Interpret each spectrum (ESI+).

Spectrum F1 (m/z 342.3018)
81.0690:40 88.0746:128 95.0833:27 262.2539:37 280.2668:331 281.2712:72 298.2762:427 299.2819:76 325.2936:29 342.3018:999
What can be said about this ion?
The ion is C20H40NO3+. This scan alone may not settle the call. RT 420 s.

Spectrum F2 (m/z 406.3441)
98.9887:13 333.3268:287[C22H41N2+ (loss of C2H3NO2)] 334.3298:50 360.3396:133 361.3343:22 362.3552:93 363.3585:13 390.3193:13 404.3335:28 406.3437:999[precursor]
Identity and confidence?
Ion C24H44N3O2+, likely [M+H]+ of C24H43N3O2; structure open. This scan alone may not settle the call. (p = 0.72). RT 421 s.

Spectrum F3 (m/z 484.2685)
88.0377:98 106.0486:139 184.0729:204[C5H15NO4P+] 299.2595:999[C18H35O3+ (loss of C3H8NO6P)] 300.2615:136 312.2540:76[C18H34NO3+ (loss of C3H9O6P)] 379.2253:215[C18H36O6P+ (loss of C3H7NO3)] 466.2530:151 482.3268:129 484.2682:229[precursor]
Identity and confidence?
Tentatively the lipid LPS 15:0 (C21H42NO9P, [M+H]+). (p = 0.54). RT 422 s.

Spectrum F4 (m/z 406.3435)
131.0907:23 333.3257:192[C22H41N2+ (loss of C2H3NO2)] 334.3301:49 346.3322:21 360.3375:134[C23H42N3+ (loss of CH2O2)] 361.3395:48 362.3528:75[C23H44N3+ (loss of CO2)] 386.3233:25 404.3385:41 406.3444:999[precursor]
Identity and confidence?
Ion formula probably C24H44N3O2+. (p = 0.63). RT 422 s.
Chance of each structure for C24H43N3O2 [M+H]+: CCCCCCCCC=CCCCCCCCCNC(Cc1cnc[nH]1)C(=O)O: 0.10; none of these: 0.90

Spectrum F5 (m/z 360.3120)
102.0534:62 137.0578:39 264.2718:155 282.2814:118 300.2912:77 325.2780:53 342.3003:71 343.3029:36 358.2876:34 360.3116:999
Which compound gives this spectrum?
The ion is C20H42NO4+. RT 423 s.

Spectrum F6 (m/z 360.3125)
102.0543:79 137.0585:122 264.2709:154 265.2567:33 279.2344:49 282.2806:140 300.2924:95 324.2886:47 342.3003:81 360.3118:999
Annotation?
The ion is C20H42NO4+. RT 424 s.

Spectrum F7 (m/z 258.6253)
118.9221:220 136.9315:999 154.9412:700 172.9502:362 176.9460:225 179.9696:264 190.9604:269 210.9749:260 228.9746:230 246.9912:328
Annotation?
Reads as inorganic or metal-containing ion. This scan alone may not settle the call. (p = 0.78). RT 425 s.

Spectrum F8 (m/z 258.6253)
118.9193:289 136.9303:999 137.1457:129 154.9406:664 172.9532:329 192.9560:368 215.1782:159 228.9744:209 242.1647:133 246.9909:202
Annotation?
Reads as inorganic or metal-containing ion. (p = 0.80). RT 425 s.

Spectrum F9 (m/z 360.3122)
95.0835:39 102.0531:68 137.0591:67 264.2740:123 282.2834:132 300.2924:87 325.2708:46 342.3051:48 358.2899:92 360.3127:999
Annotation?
The ion is C20H42NO4+. This scan alone may not settle the call. RT 426 s.

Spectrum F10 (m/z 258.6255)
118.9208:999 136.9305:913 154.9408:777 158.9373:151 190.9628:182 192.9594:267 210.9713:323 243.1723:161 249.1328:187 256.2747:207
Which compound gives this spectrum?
Reads as inorganic or metal-containing ion. This scan alone may not settle the call. (p = 0.71). RT 427 s.

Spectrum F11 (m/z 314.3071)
81.0679:50 95.0848:40[C7H11+] 109.1003:39[C8H13+] 252.2711:36 266.2864:189 278.2865:71 279.2879:27 296.2958:715[C19H38NO+ (loss of H2O)] 297.3005:142 314.3063:999[precursor]
Which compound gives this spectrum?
Ion C19H40NO2+, likely [M+H]+ of C19H39NO2; structure open. This scan alone may not settle the call. (p = 0.77). RT 428 s.

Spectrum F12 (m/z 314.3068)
81.0679:41 83.0843:20 95.0835:28 252.2690:24[C17H34N+ (loss of C2H6O2)] 266.2852:149[C18H36N+ (loss of CH4O2)] 278.2846:63[C19H36N+ (loss of 2 H2O)] 296.2952:530[C19H38NO+ (loss of H2O)] 297.2989:123 298.3132:12 314.3069:999[precursor]
Identity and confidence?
Ion C19H40NO2+, likely [M+H]+ of C19H39NO2; structure open. This scan alone may not settle the call. (p = 0.76). RT 430 s.

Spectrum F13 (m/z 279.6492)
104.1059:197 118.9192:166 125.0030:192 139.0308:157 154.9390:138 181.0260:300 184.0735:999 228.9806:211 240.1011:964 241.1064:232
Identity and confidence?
No confident match or formula. RT 430 s.

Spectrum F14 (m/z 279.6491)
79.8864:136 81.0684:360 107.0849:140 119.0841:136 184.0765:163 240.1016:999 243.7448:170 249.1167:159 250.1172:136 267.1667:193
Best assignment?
No confident match or formula. RT 432 s.

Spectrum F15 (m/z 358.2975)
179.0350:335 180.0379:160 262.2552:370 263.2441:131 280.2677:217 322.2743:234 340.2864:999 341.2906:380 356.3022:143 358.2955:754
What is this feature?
The ion is C20H40NO4+. This scan alone may not settle the call. RT 432 s.

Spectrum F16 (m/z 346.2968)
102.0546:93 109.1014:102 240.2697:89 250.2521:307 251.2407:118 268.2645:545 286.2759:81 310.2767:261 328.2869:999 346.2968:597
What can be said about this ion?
Ion C19H40NO4+, likely [M+H]+ of C19H39NO4; structure open. RT 433 s.

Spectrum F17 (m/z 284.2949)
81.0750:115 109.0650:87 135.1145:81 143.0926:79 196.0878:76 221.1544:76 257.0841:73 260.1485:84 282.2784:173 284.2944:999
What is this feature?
Ion formula probably C18H38NO+. May be an in-source fragment. RT 433 s.

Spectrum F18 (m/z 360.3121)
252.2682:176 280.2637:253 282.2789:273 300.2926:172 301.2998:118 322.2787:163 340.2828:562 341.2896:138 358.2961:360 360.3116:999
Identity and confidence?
Ion formula probably C20H42NO4+. RT 435 s.

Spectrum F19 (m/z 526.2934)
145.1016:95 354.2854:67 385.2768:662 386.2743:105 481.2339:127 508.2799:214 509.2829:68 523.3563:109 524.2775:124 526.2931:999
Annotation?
Ion formula probably C27H45NO7P+. RT 435 s.

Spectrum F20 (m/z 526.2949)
184.0746:87[C12H10NO+] 354.2860:68 385.2754:464[C25H37O3+ (loss of C2H8NO4P)] 386.2760:62 508.2815:247[C27H43NO6P+ (loss of H2O)] 509.2860:43 523.3493:186 524.2734:87 524.3553:47 526.2930:999[precursor]
Identity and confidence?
The ion is C27H45NO7P+. This scan alone may not settle the call. (p = 0.97). RT 436 s.

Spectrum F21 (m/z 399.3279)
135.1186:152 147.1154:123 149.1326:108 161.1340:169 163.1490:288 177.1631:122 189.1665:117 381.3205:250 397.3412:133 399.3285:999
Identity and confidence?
By mass alone: 149.1326 C11H17+. RT 437 s.

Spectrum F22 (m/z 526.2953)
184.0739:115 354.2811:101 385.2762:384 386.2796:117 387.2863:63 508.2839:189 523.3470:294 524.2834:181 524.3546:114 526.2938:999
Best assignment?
The ion is C27H45NO7P+. This scan alone may not settle the call. RT 437 s.

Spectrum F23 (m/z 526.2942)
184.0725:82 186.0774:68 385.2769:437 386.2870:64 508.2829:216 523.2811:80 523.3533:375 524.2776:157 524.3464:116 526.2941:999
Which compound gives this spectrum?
The ion is C27H45NO7P+. This scan alone may not settle the call. RT 439 s.

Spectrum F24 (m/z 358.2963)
245.2289:48 262.2542:208[C18H32N+ (loss of C2H8O4)] 263.2376:69[C18H31O+ (loss of C2H9NO3)] 263.2561:65 280.2639:214[C18H34NO+ (loss of C2H6O3)] 298.2747:53[C18H36NO2+ (loss of C2H4O2)] 322.2758:198 340.2853:999[C20H38NO3+ (loss of H2O)] 341.2892:228 358.2958:851[precursor]
What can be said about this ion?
The ion is C20H40NO4+. This scan alone may not settle the call. (p = 0.96). RT 439 s.

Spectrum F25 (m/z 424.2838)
155.0107:26[C3H8O5P+] 252.2688:372[C17H34N+ (loss of C3H9O6P)] 253.2734:69 270.2813:95 271.2813:20 350.2478:34 381.2388:30[C18H38O6P+ (loss of C2H5N)] 406.2734:46[C20H41NO5P+ (loss of H2O)] 422.3455:22 424.2844:999[precursor]
What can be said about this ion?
Ion formula probably C20H43NO6P+. This scan alone may not settle the call. (p = 0.76). RT 439 s.

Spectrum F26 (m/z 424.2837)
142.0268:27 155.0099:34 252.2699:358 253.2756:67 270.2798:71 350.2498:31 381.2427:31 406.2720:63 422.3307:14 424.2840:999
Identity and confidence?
Ion formula probably C20H43NO6P+. This scan alone may not settle the call. RT 440 s.

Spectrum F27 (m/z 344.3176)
88.0735:43 252.2723:43 264.2682:36[C18H34N+ (loss of C2H8O3)] 270.2809:71 282.2803:300[C18H36NO+ (loss of C2H6O2)] 283.2822:62 284.2924:37 300.2904:433[C18H38NO2+ (loss of C2H4O)] 301.2955:85 344.3179:999[precursor]
Best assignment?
The ion is C20H42NO3+. This scan alone may not settle the call. (p = 0.97). RT 441 s.

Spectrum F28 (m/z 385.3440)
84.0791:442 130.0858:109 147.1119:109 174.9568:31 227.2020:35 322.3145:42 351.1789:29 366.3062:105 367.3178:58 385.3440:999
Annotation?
The ion is C22H45N2O3+. RT 441 s.

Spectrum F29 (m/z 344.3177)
88.0745:66 252.2711:40 270.2802:32[C17H36NO+ (loss of C3H6O2)] 282.2800:201[C18H36NO+ (loss of C2H6O2)] 283.2866:45 284.2937:19[C18H38NO+ (loss of C2H4O2)] 300.2906:370[C18H38NO2+ (loss of C2H4O)] 301.2944:55 326.3059:24[C20H40NO2+ (loss of H2O)] 344.3172:999[precursor]
Which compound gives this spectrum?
Ion C20H42NO3+, likely [M+H]+ of C20H41NO3; structure open. (p = 0.73). RT 441 s.
Chance of each structure for C20H41NO3 [M+H]+: 4-(hydroxymethyl)-2-methyl-6-tetradecyl-1,3-oxazinan-5-ol, CCCCCCCCCCCCCCC1OC(C)NC(CO)C1O: 0.10; none of these: 0.90

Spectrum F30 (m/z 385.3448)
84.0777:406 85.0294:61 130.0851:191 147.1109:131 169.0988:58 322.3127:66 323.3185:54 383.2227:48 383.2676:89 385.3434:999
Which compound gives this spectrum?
Ion formula probably C22H45N2O3+. RT 442 s.

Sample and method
Organism: Mus musculus
MS platform: maXis
Study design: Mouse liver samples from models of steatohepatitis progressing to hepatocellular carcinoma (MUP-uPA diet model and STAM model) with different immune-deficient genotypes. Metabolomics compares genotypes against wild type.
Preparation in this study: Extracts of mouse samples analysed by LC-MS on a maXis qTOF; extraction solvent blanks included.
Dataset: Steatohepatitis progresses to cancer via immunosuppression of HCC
